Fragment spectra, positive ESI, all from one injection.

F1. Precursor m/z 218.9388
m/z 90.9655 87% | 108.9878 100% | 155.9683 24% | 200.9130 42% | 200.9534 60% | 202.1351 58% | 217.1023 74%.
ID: Likely inorganic or metal-containing ion. This scan alone may not settle the call. Eluted at 10.0 min.

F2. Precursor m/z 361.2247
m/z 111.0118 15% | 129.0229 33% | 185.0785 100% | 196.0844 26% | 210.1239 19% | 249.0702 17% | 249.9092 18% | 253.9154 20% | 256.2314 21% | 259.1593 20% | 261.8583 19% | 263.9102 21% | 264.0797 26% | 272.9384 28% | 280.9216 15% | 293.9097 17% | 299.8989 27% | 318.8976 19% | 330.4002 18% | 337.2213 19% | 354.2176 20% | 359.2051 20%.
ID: Ion formula probably C18H33O7+. Some main peaks are unassigned, so the spectrum may be mixed. Eluted at 6.3 min.

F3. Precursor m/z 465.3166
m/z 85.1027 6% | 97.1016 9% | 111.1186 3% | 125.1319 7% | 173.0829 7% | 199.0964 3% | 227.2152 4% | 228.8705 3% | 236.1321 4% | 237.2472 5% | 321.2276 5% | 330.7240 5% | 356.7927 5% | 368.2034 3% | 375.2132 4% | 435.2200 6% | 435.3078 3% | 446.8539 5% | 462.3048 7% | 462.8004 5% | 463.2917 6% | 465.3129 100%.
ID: Precursor loses CH2O to 435.3078. Low-mass fragments fit 125.1319 C9H17+, 111.1186 C8H15+, 97.1016 C7H13+, 85.1027 C6H13+. No confident formula. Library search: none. Eluted at 7.9 min.

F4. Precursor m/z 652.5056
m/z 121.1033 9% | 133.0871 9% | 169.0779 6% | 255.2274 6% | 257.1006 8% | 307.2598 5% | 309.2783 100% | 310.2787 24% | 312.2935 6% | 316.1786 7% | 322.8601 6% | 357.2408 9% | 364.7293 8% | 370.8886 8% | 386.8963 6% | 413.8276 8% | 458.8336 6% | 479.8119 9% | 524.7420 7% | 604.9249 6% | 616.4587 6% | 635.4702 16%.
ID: C34H70NO10+; most likely C34H66O10 as [M+NH4]+. No structure assigned. This scan alone may not settle the call. Eluted at 7.7 min.
Annotated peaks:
  m/z 257.1006 C12H17O6+
  m/z 307.2598 C20H35O2+
  m/z 309.2783 C20H37O2+
  m/z 312.2935 C19H38NO2+
  m/z 316.1786 C15H26NO6+
  m/z 357.2408 C23H33O3+
  m/z 635.4702 C34H67O10+
Candidates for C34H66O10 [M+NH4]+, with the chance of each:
  CCCCCCCCC=CCCCCCCCC(=O)OCCOCCOCCOCCOCCOCCOCCOCCO: 42%
  not listed: 58%

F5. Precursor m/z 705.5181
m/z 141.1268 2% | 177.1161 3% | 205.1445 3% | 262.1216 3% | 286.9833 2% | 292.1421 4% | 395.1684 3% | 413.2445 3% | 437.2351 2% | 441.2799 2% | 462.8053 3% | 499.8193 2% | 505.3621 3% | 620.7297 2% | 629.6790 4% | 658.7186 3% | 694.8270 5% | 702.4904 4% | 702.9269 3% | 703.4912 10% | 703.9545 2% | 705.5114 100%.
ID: Ion formula probably C36H74NaO11+. Another ion of the same compound would help confirm this. Eluted at 7.9 min.

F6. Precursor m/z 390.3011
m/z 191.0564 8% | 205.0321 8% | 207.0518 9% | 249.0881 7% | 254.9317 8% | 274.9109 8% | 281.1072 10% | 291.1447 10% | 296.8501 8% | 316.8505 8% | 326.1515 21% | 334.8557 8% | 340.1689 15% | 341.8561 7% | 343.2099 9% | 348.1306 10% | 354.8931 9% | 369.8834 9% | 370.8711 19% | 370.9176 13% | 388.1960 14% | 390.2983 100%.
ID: The ion is C22H41NNaO3+. Another ion of the same compound would help confirm this. Eluted at 6.4 min.

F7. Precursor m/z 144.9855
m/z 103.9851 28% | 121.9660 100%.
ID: Likely inorganic or metal-containing ion. This scan alone may not settle the call. Eluted at 8.4 min.

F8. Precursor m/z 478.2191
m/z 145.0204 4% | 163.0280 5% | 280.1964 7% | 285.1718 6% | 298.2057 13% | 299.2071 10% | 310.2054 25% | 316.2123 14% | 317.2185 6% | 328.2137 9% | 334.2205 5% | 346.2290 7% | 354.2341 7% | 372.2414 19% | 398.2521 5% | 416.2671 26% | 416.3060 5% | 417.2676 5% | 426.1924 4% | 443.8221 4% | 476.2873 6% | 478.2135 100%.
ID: Precursor loses HPO3 to 398.2521. No confident formula. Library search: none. Eluted at 5.7 min.

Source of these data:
Organism: Homo sapiens
Acquired on: maXis
Clinical group: healthy
Extract: ethanol-water 1:1
Material: facial skin swab
Method: C18 reverse phase, ESI positive, maXis
Dataset: Shiseido skin samples
